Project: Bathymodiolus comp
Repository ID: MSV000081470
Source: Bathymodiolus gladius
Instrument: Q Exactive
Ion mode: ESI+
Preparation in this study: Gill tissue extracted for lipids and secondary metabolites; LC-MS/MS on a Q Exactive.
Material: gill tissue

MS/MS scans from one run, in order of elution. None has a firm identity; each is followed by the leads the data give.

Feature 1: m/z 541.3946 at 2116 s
low abundance, <10% | 57.0343 [C3H5O+], 89.0600 [C4H9O2+], 133.0860 [C6H13O3+]
less abundant, 10-50% | 101.0601 [C5H9O2+], 117.0913 [C6H13O2+]
abundant, >50% | 59.0500 [C3H7O+]
ID: [M+H]+ of C27H56O10; probably PPG (9), CC(O)COC(C)COC(C)COC(C)COC(C)COC(C)COC(C)COC(C)COC(C)CO or a near isomer. Class: Organooxygen compounds.
Chance of each structure for C27H56O10 [M+H]+: PPG (9), CC(O)COC(C)COC(C)COC(C)COC(C)COC(C)COC(C)COC(C)COC(C)CO 36%; not listed 64%

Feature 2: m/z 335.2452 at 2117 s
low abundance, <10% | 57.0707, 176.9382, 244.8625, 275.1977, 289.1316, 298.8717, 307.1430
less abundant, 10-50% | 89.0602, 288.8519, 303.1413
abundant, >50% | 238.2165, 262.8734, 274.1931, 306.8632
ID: Low-mass fragments fit 89.0602 C4H9O2+.

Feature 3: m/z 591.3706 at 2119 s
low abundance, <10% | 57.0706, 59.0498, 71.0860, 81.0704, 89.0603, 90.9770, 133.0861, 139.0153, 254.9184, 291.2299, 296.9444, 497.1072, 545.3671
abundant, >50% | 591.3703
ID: Mass differences fit CH2O2 to 545.3671. Low-mass fragments fit 133.0861 C6H13O3+, 89.0603 C4H9O2+, 81.0704 C6H9+, 71.0860 C5H11+, 59.0498 C3H7O+, 57.0706 C4H9+.

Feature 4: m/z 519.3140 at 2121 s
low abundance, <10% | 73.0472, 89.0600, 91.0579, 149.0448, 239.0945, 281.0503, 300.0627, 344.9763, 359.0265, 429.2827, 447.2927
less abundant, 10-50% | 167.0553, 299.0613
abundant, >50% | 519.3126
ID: Likely siloxane background ion.

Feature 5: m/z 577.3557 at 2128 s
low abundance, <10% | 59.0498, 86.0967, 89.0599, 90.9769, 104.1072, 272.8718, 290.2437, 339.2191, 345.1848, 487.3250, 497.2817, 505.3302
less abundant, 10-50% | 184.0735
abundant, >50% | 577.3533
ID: Low-mass fragments fit 104.1072 C5H14NO+, 89.0599 C4H9O2+, 86.0967 C5H12N+, 59.0498 C3H7O+.

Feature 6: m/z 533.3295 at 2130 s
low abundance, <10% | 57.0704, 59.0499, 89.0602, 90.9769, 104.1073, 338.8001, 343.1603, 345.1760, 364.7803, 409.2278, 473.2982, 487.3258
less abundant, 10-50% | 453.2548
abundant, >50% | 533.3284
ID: Tentative composition C23H45N6O8+. This spectrum alone may not be enough to confirm it.

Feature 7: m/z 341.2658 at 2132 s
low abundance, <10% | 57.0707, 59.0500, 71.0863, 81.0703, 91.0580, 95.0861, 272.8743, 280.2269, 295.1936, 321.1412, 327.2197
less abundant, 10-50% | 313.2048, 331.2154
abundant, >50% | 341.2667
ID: Low-mass fragments fit 95.0861 C7H11+, 81.0703 C6H9+.

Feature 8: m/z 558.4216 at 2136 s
low abundance, <10% | 57.0342 [C3H5O+], 89.0600 [C4H9O2+], 115.0756 [C6H11O2+], 175.1330 [C9H19O3+]
less abundant, 10-50% | 117.0912 [C6H13O2+]
abundant, >50% | 59.0500 [C3H7O+]
ID: Tentatively PPG (9), CC(O)COC(C)COC(C)COC(C)COC(C)COC(C)COC(C)COC(C)COC(C)CO (C27H56O10, [M+NH4]+). Class: Organooxygen compounds.
Chance of each structure for C27H56O10 [M+NH4]+: PPG (9), CC(O)COC(C)COC(C)COC(C)COC(C)COC(C)COC(C)COC(C)COC(C)CO 58%; not listed 42%

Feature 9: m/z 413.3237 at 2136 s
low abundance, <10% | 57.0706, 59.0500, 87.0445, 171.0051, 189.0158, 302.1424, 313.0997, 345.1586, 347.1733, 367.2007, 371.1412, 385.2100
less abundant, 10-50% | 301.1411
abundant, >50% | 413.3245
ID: Low-mass fragments fit 87.0445 C4H7O2+.

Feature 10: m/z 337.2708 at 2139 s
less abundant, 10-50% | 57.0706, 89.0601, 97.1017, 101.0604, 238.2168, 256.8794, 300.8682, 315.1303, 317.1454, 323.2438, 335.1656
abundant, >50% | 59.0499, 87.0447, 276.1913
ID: Low-mass fragments fit 101.0604 C5H9O2+, 97.1017 C7H13+, 89.0601 C4H9O2+, 87.0447 C4H7O2+.

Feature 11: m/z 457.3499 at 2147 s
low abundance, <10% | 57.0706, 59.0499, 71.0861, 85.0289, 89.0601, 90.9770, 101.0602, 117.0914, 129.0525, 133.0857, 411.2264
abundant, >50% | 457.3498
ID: Low-mass fragments fit 117.0914 C6H13O2+, 101.0602 C5H9O2+, 89.0601 C4H9O2+, 85.0289 C4H5O2+, 71.0861 C5H11+, 57.0706 C4H9+.

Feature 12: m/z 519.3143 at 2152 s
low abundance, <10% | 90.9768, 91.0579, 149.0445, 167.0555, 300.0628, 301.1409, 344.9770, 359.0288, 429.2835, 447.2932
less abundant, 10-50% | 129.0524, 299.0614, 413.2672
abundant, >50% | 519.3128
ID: Likely siloxane background ion. A better scan would help confirm this.

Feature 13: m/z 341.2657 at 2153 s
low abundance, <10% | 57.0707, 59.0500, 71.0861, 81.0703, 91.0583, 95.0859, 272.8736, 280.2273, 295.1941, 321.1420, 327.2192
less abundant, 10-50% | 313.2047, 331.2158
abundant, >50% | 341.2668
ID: Low-mass fragments fit 95.0859 C7H11+, 81.0703 C6H9+, 71.0861 C5H11+.

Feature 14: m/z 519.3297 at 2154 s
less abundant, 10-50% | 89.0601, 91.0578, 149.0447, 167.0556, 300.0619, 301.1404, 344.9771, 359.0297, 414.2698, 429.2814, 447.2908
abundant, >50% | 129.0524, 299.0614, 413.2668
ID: Low-mass fragments fit 149.0447 C5H9O5+, 89.0601 C4H9O2+.

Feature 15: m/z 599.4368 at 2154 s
low abundance, <10% | 57.0344 [C3H5O+], 89.0599 [C4H9O2+], 90.9769, 115.0757 [C6H11O2+], 413.2670
less abundant, 10-50% | 101.0600 [C5H9O2+], 117.0912 [C6H13O2+]
abundant, >50% | 59.0499 [C3H7O+]
ID: Tentatively CC(O)COC(C)COC(C)COC(C)COC(C)COCC(C)OCC(C)OCC(C)OCC(C)OCC(C)O or a related isomer (C30H62O11, [M+H]+). Class: Organooxygen compounds.
Chance of each structure for C30H62O11 [M+H]+: PPG (10), CC(O)COC(C)COC(C)COC(C)COC(C)COC(C)COC(C)COC(C)COC(C)COC(C)CO 30%; CC(O)COC(C)COC(C)COC(C)COC(C)COCC(C)OCC(C)OCC(C)OCC(C)OCC(C)O 13%; not listed 57%

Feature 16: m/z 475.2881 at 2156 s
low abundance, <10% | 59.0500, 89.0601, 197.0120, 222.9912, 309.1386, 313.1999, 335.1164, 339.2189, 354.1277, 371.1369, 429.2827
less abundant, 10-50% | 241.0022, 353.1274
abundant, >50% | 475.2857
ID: Low-mass fragments fit 89.0601 C4H9O2+.

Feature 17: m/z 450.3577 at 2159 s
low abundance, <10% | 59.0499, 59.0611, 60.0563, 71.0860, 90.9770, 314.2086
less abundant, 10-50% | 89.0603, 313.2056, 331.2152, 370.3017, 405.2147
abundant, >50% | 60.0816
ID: Low-mass fragments fit 89.0603 C4H9O2+, 59.0611 C2H7N2+.

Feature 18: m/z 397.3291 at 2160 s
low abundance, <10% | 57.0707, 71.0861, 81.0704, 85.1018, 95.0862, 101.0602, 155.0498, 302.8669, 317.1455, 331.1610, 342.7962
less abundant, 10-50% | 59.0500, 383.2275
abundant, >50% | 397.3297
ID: Low-mass fragments fit 101.0602 C5H9O2+, 95.0862 C7H11+, 85.1018 C6H13+, 81.0704 C6H9+, 71.0861 C5H11+.

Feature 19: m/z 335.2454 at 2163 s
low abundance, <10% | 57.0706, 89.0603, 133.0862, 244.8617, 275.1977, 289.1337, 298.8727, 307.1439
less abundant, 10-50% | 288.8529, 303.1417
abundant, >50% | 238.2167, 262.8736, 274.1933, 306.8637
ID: Low-mass fragments fit 133.0862 C6H13O3+, 89.0603 C4H9O2+.

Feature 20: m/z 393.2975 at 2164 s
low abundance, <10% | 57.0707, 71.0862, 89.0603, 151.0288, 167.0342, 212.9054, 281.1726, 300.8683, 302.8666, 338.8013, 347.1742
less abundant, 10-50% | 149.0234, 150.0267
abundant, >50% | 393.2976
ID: Likely formula C22H42O4 ([M+Na]+, ion C22H42NaO4+).

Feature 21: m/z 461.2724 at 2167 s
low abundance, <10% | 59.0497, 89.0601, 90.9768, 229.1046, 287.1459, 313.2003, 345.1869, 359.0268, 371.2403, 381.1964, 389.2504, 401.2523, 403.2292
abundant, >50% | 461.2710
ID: Tentative composition C21H42NaO9+. A better scan would help confirm this.

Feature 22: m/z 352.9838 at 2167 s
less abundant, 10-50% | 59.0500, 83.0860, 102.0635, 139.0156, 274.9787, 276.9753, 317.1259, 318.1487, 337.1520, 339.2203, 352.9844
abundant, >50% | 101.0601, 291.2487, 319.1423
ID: Low-mass fragments fit 101.0601 C5H9O2+, 83.0860 C6H11+.

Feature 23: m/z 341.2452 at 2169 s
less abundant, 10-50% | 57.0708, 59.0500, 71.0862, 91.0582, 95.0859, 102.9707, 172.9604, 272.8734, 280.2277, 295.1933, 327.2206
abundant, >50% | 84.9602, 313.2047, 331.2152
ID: Tentative composition C21H34NaO2+. This ion alone may not settle the call.

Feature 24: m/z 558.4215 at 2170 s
low abundance, <10% | 57.0342 [C3H5O+], 89.0602 [C4H9O2+], 104.1074, 115.0758 [C6H11O2+], 175.1333 [C9H19O3+], 499.3130
less abundant, 10-50% | 117.0913 [C6H13O2+]
abundant, >50% | 59.0499 [C3H7O+]
ID: Tentatively PPG (9), CC(O)COC(C)COC(C)COC(C)COC(C)COC(C)COC(C)COC(C)COC(C)CO (C27H56O10, [M+NH4]+). Class: Organooxygen compounds.
Chance of each structure for C27H56O10 [M+NH4]+: PPG (9), CC(O)COC(C)COC(C)COC(C)COC(C)COC(C)COC(C)COC(C)COC(C)CO 58%; not listed 42%

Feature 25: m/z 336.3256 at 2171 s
less abundant, 10-50% | 97.1014 [C7H13+]
abundant, >50% | 57.0707 [C4H9+], 59.0500 [C3H7O+], 81.0705 [C6H9+], 83.0861 [C6H11+], 87.0446, 89.0603, 95.0860 [C7H11+], 109.1015 [C8H13+], 238.2163, 274.1934, 275.1965, 276.1916, 319.2994
ID: Tentative composition C22H42NO+. A better scan would help confirm this.

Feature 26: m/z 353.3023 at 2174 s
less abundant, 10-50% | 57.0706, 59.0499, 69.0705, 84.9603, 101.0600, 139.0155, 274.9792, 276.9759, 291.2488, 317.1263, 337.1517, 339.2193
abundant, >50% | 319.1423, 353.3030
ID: Low-mass fragments fit 101.0600 C5H9O2+, 69.0705 C5H9+.

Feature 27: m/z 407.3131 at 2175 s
low abundance, <10% | 71.0862 [C5H11+], 256.8801, 258.8778, 300.8700
less abundant, 10-50% | 57.0707 [C4H9+], 59.0500 [C3H7O+], 80.0502, 81.0190 [CH5O4+], 89.0603, 101.0602 [C5H9O2+], 133.0863, 302.8680, 338.7999
abundant, >50% | 407.3130 [precursor]
ID: Likely the lipid MG 20:1 (C23H44O4, [M+Na]+). This ion alone may not settle the call.

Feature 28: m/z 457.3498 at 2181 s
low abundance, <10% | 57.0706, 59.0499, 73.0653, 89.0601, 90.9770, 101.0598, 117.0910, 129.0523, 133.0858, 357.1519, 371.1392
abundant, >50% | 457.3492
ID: Low-mass fragments fit 117.0910 C6H13O2+, 101.0598 C5H9O2+, 89.0601 C4H9O2+, 73.0653 C4H9O+.

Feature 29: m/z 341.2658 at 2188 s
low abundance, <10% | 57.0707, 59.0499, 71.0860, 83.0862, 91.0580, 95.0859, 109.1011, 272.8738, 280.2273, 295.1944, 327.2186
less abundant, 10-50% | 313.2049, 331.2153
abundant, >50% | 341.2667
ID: Low-mass fragments fit 109.1011 C8H13+, 95.0859 C7H11+, 83.0862 C6H11+, 71.0860 C5H11+.
